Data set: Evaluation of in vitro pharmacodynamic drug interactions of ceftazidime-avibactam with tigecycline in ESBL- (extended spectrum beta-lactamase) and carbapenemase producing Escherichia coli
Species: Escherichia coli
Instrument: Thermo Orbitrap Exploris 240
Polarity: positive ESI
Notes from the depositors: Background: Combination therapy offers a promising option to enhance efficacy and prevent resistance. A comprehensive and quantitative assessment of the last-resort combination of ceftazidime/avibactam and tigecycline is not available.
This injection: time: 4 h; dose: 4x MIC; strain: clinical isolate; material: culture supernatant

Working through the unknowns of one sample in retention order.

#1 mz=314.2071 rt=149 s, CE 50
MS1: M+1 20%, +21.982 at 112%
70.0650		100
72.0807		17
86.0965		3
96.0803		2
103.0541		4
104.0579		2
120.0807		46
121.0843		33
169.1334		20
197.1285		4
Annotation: Tentatively Pro-Val-Val, CC(C)C(NC(=O)C(NC(=O)C1CCCN1)C(C)C)C(=O)O or a related isomer (C15H27N3O4, [M+H]+). Confidence 0.65.
Peaks:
70.0650: C4H8N+
72.0807: C4H10N+
120.0807: C8H10N+ loss of C7H18N2O4
169.1334: C9H17N2O+ loss of C6H11NO3
Possible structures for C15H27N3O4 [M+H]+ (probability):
Pro-Val-Val, CC(C)C(NC(=O)C(NC(=O)C1CCCN1)C(C)C)C(=O)O, p=65%
other, p=35%

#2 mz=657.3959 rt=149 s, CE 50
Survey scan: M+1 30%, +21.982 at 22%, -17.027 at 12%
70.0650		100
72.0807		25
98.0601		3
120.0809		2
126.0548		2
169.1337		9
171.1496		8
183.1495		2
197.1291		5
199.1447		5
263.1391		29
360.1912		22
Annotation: Tentatively CC(C)C(N)C(=O)NC(C(=O)NC(C(=O)N1CCCC1C(=O)N1CCCC1C(=O)NC(Cc1ccccc1)C(=O)O)C(C)C)C(C)C or a related isomer (C34H52N6O7, [M+H]+). Class: Polypeptides. Confidence 0.67.
Peaks:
70.0650: C4H8N+
72.0807: C4H10N+
169.1337: C9H17N2O+
171.1496: C9H19N2O+
197.1291: C10H17N2O2+
199.1447: C10H19N2O2+
263.1391: C14H19N2O3+
360.1912: C19H26N3O4+
Possible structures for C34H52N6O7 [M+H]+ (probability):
CC(C)C(N)C(=O)NC(C(=O)NC(C(=O)N1CCCC1C(=O)N1CCCC1C(=O)NC(Cc1ccccc1)C(=O)O)C(C)C)C(C)C, p=67%
other, p=33%

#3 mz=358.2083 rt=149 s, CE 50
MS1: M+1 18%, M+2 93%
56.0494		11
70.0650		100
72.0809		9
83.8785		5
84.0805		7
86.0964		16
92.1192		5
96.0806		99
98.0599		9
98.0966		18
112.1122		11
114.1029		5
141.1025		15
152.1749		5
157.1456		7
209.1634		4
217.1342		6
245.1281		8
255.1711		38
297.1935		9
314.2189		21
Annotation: Best ion formula, uncertain: C15H28N5O5+. This spectrum alone may not be enough to confirm it. Confidence 0.80.
Peaks:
56.0494: C3H6N+
70.0650: C4H8N+
72.0809: C4H10N+
84.0805: C5H10N+
86.0964: C5H12N+
96.0806: C6H10N+
98.0599: C5H8NO+
98.0966: C6H12N+
112.1122: C7H14N+
114.1029: C5H12N3+
141.1025: C7H13N2O+
157.1456: C7H17N4+
217.1342: C13H17N2O+ loss of C2H11N3O4
245.1281: C14H17N2O2+ loss of CH11N3O3
255.1711: C13H23N2O3+ loss of C2H5N3O2
314.2189: C14H28N5O3+ loss of CO2

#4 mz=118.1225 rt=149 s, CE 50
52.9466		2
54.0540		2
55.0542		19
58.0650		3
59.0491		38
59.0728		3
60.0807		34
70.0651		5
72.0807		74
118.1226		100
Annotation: Ion C6H16NO+, likely [M]+ of C6H16NO; structure open. Class: Organonitrogen compounds. Confidence 0.84. The spectrum may be mixed.
Peaks:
55.0542: C4H7+ loss of C2H9NO
59.0491: C3H7O+ loss of C3H9N
60.0807: C3H10N+ loss of C3H6O
70.0651: C4H8N+ loss of C2H8O
72.0807: C4H10N+ loss of C2H6O
118.1226: C6H16NO+ precursor
Possible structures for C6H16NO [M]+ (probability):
2-methylcholine, CC(O)C[N+](C)(C)C, p=44%
3-hydroxypropyl(trimethyl)azanium, C[N+](C)(C)CCCO, p=26%
other, p=30%

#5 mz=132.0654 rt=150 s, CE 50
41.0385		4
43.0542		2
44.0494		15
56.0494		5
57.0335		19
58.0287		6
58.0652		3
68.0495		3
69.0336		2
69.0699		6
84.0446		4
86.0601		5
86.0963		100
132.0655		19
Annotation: Composition C5H10NO3+; not identified further. Much of the strong signal is not assigned to this ion. The spectrum may be mixed.

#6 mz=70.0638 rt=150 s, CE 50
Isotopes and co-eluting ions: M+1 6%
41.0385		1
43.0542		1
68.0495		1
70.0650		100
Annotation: Best ion formula, uncertain: C4H8N+. Confidence 0.88.
Peaks:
41.0385: C3H5+ loss of CH3N
43.0542: C3H7+ loss of HCN
70.0650: C4H8N+ precursor

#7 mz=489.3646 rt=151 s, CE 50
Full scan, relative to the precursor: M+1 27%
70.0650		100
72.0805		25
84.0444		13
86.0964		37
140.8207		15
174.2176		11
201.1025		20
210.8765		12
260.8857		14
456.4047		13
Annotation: Best ion formula, uncertain: C24H49N4O6+. Another ion of the same compound would help confirm this. Confidence 0.66.
Peaks:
70.0650: C4H8N+
72.0805: C4H10N+
84.0444: C4H6NO+
86.0964: C5H12N+
201.1025: C12H13N2O+

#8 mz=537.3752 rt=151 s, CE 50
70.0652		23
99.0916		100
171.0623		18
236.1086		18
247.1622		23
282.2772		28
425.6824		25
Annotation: Low-mass fragments fit 99.0916 C5H11N2+, 70.0652 C4H8N+. Possible markers: 70.0652 (proline immonium). No confident formula. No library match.
